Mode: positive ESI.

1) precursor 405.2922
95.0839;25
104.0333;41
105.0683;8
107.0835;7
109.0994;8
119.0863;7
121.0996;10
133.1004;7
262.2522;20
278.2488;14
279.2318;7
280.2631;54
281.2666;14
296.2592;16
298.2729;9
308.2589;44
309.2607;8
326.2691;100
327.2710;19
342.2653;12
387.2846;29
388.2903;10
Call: Ion C20H41N2O6+, likely [M+H]+ of C20H40N2O6; structure open. RT = 457 s.
Peak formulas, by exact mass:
387.2846: C20H39N2O5+ loss of H2O
342.2653: C19H36NO4+ loss of CH5NO2
326.2691: C19H36NO3+ loss of CH5NO3
308.2589: C19H34NO2+ loss of CH7NO4
298.2729: C18H36NO2+
296.2592: C18H34NO2+
280.2631: C18H34NO+
279.2318: C18H31O2+
278.2488: C18H32NO+
262.2522: C18H32N+
133.1004: C10H13+
121.0996: C9H13+
119.0863: C9H11+
109.0994: C8H13+
107.0835: C8H11+
105.0683: C8H9+
104.0333: C3H6NO3+
95.0839: C7H11+

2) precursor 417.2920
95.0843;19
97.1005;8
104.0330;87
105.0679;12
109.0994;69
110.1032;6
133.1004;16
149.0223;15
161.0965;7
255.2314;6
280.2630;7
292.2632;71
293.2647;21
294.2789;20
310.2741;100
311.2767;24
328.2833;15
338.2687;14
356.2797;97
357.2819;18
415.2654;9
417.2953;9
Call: Ion C21H41N2O6+, likely [M+H]+ of C21H40N2O6; structure open. RT = 485 s.
Peak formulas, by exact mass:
417.2953: precursor
356.2797: C20H38NO4+ loss of CH3NO2
338.2687: C20H36NO3+ loss of CH5NO3
328.2833: C19H38NO3+ loss of C2H3NO3
310.2741: C19H36NO2+
294.2789: C19H36NO+
292.2632: C19H34NO+
280.2630: C18H34NO+
255.2314: C16H31O2+
161.0965: C11H13O+
149.0223: C8H5O3+
133.1004: C10H13+
109.0994: C8H13+
105.0679: C8H9+
104.0330: C3H6NO3+
97.1005: C7H13+
95.0843: C7H11+

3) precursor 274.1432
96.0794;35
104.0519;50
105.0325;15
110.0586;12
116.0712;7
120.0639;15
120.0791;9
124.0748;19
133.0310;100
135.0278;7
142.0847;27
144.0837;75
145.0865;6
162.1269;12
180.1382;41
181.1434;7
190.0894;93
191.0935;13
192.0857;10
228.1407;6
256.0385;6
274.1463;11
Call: Tentative composition C16H20NO3+. This scan alone may not settle the call. Much of the strong signal is not assigned to this ion. RT = 473 s

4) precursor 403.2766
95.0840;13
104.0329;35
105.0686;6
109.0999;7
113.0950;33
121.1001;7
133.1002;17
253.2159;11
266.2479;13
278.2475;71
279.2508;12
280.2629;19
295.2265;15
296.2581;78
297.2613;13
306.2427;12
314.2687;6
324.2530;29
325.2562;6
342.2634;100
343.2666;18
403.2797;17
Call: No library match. Formula candidates: C20H39N2O6+ (score 0.18, explains 100%). By mass alone: 104.0329 C3H6NO3+. RT = 466 s

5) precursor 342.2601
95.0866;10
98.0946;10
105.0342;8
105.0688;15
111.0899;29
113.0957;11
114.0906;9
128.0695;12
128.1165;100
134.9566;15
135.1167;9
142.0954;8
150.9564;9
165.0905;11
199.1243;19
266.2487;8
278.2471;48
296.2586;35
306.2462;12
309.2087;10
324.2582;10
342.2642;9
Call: Ion formula C19H36NO4+; adduct and structure open. This scan alone may not settle the call. RT = 466 s

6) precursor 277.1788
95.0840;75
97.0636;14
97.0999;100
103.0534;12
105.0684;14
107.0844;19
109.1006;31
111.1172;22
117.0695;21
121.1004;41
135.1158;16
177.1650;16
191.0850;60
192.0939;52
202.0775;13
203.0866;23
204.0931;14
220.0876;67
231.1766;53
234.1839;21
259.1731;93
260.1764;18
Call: Ion C14H29O3S+, likely [M+H]+ of C14H28O3S; structure open. This scan alone may not settle the call. RT = 458 s.
Peak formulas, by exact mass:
259.1731: C14H27O2S+ loss of H2O
231.1766: C13H27OS+ loss of CH2O2
135.1158: C10H15+
121.1004: C9H13+
117.0695: C9H9+
111.1172: C8H15+
109.1006: C8H13+
107.0844: C8H11+
105.0684: C8H9+
103.0534: C8H7+
97.0999: C7H13+
97.0636: C6H9O+
95.0840: C7H11+

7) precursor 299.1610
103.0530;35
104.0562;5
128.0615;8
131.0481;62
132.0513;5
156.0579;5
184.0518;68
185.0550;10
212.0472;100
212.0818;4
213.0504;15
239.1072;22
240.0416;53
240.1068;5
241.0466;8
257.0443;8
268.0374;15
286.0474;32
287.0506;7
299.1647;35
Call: Reads as calcium adduct ion (CaC13H27N2O3+). RT = 457 s

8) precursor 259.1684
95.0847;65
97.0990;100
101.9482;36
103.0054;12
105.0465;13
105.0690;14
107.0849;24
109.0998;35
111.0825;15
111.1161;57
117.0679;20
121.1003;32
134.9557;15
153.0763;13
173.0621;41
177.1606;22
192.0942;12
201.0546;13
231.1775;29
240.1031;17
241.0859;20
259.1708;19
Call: Ion C17H23O2+, likely [M+H]+ of C17H22O2; structure open. This scan alone may not settle the call. RT = 456 s.
Chance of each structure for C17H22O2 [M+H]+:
3,7-dimethylocta-1,6-dien-3-yl benzoate, C=CC(C)(CCC=C(C)C)OC(=O)c1ccccc1 (0.24)
none of these (0.76)
Peak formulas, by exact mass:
259.1708: precursor
121.1003: C9H13+
117.0679: C9H9+
111.1161: C8H15+
109.0998: C8H13+
107.0849: C8H11+
105.0690: C8H9+
97.0990: C7H13+
95.0847: C7H11+

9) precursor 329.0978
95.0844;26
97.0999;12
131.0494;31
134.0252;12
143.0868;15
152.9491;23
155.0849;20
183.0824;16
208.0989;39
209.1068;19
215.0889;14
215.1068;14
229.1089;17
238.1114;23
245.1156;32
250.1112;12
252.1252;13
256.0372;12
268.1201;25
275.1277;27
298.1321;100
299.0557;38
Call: Tentative composition C18H17O6+. This scan alone may not settle the call. Much of the strong signal is not assigned to this ion. RT = 465 s

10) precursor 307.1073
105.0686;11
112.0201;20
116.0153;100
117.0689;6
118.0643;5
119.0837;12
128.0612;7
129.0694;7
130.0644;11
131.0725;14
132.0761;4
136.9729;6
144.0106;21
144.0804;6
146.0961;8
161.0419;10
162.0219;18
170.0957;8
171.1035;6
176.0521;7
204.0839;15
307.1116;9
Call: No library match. Formula candidates: C15H19N2O3S+ (score 0.08, explains 97%). RT = 468 s

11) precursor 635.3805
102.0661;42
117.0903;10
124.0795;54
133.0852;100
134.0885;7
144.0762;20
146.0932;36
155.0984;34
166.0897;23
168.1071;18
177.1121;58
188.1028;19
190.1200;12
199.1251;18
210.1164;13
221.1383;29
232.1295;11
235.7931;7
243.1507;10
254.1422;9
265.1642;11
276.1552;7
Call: [M+H]+ of C28H58O15; probably HO-PEG14-OH, OCCOCCOCCOCCOCCOCCOCCOCCOCCOCCOCCOCCOCCOCCO or a near isomer. Class: Organooxygen compounds. RT = 461 s.
Chance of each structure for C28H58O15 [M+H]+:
HO-PEG14-OH, OCCOCCOCCOCCOCCOCCOCCOCCOCCOCCOCCOCCOCCOCCO (0.43)
none of these (0.57)
Peak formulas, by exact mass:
265.1642: C12H25O6+
221.1383: C10H21O5+
177.1121: C8H17O4+
133.0852: C6H13O3+
117.0903: C6H13O2+

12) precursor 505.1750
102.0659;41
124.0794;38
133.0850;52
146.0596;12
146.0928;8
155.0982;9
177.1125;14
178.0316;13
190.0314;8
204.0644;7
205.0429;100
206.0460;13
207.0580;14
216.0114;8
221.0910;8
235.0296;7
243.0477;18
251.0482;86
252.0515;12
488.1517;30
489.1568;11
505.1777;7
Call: Ion C28H29N2O5S+, likely [M+H]+ of C28H28N2O5S; structure open. This scan alone may not settle the call. RT = 462 s.
Peak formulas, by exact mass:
505.1777: precursor
488.1517: C28H26NO5S+ loss of NH3
243.0477: C14H11O2S+
221.0910: C11H13N2O3+
216.0114: C11H6NO2S+
207.0580: C10H11N2OS+
205.0429: C10H9N2OS+
204.0644: C11H10NO3+
190.0314: C10H8NOS+
178.0316: C9H8NOS+
146.0596: C9H8NO+

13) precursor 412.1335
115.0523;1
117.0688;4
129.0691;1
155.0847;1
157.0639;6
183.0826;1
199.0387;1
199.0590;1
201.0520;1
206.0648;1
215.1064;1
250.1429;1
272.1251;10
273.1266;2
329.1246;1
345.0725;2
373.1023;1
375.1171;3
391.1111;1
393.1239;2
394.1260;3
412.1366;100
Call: Tentatively AI-77-F, CC(C)CC(NC(=O)C(O)C1C=CC(=O)O1)C1Cc2cccc(O)c2C(=O)O1 (C20H23NO7, [M+Na]+). This scan alone may not settle the call. RT = 446 s.
Chance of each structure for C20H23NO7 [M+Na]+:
AI-77-F, CC(C)CC(NC(=O)C(O)C1C=CC(=O)O1)C1Cc2cccc(O)c2C(=O)O1 (0.56)
CC(CO)CC(NC(=O)C(O)C1C=CC(=O)O1)C1Cc2ccccc2C(=O)O1 (in silico) (0.03)
none of these (0.41)
Peak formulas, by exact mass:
412.1366: precursor
394.1260: C20H21NNaO6+ loss of H2O
215.1064: C14H15O2+
206.0648: C7H12NO6+
199.0590: C9H11O5+
199.0387: C12H7O3+
157.0639: C11H9O+
155.0847: C12H11+
129.0691: C10H9+
117.0688: C9H9+

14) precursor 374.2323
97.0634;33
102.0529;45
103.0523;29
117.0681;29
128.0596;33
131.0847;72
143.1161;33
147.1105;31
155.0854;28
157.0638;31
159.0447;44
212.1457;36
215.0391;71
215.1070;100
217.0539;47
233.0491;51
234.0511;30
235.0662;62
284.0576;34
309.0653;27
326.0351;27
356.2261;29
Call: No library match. Formula: undetermined. By mass alone: 147.1105 C6H15N2O2+, 102.0529 C4H8NO2+. RT = 469 s

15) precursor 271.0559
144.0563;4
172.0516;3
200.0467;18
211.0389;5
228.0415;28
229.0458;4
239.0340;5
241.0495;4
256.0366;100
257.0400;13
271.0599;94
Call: Tentative composition C15H11O5+. This scan alone may not settle the call. RT = 435 s.
Peak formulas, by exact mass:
271.0599: precursor
241.0495: C14H9O4+ loss of CH2O
211.0389: C13H7O3+ loss of C2H4O2

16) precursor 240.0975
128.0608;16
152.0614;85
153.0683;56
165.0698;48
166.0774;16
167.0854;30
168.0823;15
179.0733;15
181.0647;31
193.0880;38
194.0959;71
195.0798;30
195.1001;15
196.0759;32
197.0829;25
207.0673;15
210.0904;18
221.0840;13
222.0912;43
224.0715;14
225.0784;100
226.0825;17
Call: Tentative composition C15H14NO2+. RT = 471 s.
Peak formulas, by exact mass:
224.0715: C14H10NO2+ loss of CH4
222.0912: C15H12NO+ loss of H2O
210.0904: C14H12NO+ loss of CH2O
196.0759: C13H10NO+ loss of C2H4O
195.0798: C14H11O+ loss of CH3NO
194.0959: C14H12N+ loss of CH2O2
181.0647: C13H9O+ loss of C2H5NO
167.0854: C13H11+ loss of C2H3NO2
165.0698: C13H9+ loss of C2H5NO2
153.0683: C12H9+ loss of C3H5NO2

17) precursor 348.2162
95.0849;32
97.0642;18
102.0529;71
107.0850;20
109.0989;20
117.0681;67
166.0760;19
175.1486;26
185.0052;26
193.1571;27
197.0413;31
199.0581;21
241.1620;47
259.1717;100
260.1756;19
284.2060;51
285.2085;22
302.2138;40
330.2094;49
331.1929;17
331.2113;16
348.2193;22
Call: Ion C17H34NO4S+, likely [M+H]+ of C17H33NO4S; structure open. Class: Carboxylic acids and derivatives. This scan alone may not settle the call. RT = 438 s.
Chance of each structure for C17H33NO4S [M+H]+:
NC(CCSCCCCCCCCCCCCC(=O)O)C(=O)O (in silico) (0.16)
none of these (0.84)
Peak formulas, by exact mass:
348.2193: precursor
331.1929: C17H31O4S+ loss of NH3
330.2094: C17H32NO3S+ loss of H2O
302.2138: C16H32NO2S+ loss of CH2O2
284.2060: C16H30NOS+ loss of CH2O2 + H2O
259.1717: C14H27O2S+ loss of C3H7NO2
241.1620: C14H25OS+
193.1571: C13H21O+
117.0681: C9H9+
109.0989: C8H13+
107.0850: C8H11+
102.0529: C4H8NO2+
97.0642: C6H9O+
95.0849: C7H11+

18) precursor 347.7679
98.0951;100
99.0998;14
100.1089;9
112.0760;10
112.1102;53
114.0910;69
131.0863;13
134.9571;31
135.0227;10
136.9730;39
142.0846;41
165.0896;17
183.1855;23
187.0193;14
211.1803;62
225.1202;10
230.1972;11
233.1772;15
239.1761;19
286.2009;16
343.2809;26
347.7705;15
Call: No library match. Formula: undetermined. By mass alone: 112.1102 C7H14N+, 98.0951 C6H12N+. RT = 469 s

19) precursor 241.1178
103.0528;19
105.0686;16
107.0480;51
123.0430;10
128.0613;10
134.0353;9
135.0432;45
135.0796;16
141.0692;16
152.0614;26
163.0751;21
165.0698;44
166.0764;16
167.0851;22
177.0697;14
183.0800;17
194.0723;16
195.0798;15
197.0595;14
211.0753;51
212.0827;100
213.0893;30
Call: Tentative composition C16H17O2+. May be an in-source fragment. RT = 488 s.
Peak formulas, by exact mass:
213.0893: C14H13O2+ loss of C2H4
211.0753: C14H11O2+ loss of C2H6
197.0595: C13H9O2+ loss of C3H8
195.0798: C14H11O+ loss of C2H6O
183.0800: C13H11O+ loss of C3H6O
177.0697: C14H9+ loss of C2H8O2
167.0851: C13H11+ loss of C3H6O2
165.0698: C13H9+ loss of C3H8O2
163.0751: C10H11O2+ loss of C6H6
141.0692: C11H9+
135.0796: C9H11O+
135.0432: C8H7O2+
123.0430: C7H7O2+
107.0480: C7H7O+
105.0686: C8H9+
103.0528: C8H7+

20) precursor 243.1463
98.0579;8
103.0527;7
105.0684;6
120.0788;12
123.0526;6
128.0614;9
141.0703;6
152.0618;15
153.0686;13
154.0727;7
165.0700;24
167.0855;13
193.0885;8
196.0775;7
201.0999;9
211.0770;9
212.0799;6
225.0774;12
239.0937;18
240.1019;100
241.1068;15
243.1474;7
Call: Tentative composition C15H19N2O+. This scan alone may not settle the call. Much of the strong signal is not assigned to this ion. RT = 450 s

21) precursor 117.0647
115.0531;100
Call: Tentative composition C4H9N2O2+. This scan alone may not settle the call. Much of the strong signal is not assigned to this ion. RT = 440 s

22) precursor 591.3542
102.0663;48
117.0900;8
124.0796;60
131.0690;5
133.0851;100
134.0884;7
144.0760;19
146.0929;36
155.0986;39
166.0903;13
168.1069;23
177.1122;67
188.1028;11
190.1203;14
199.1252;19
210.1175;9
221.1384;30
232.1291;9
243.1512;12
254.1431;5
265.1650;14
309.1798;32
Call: Tentatively HO-PEG13-OH, OCCOCCOCCOCCOCCOCCOCCOCCOCCOCCOCCOCCOCCO (C26H54O14, [M+H]+). Class: Organooxygen compounds. RT = 452 s.
Chance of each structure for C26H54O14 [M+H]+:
HO-PEG13-OH, OCCOCCOCCOCCOCCOCCOCCOCCOCCOCCOCCOCCOCCO (0.59)
none of these (0.41)
Peak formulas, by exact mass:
309.1798: C21H25O2+
265.1650: C12H25O6+
221.1384: C10H21O5+
177.1122: C8H17O4+
133.0851: C6H13O3+
131.0690: C6H11O3+
117.0900: C6H13O2+

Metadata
Species: Photorhabdus or Xenorhabdus
Instrument: impact
Preparation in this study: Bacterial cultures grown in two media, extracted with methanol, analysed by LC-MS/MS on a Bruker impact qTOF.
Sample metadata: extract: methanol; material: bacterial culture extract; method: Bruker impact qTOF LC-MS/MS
Dataset: PhotoXeno Thai screen
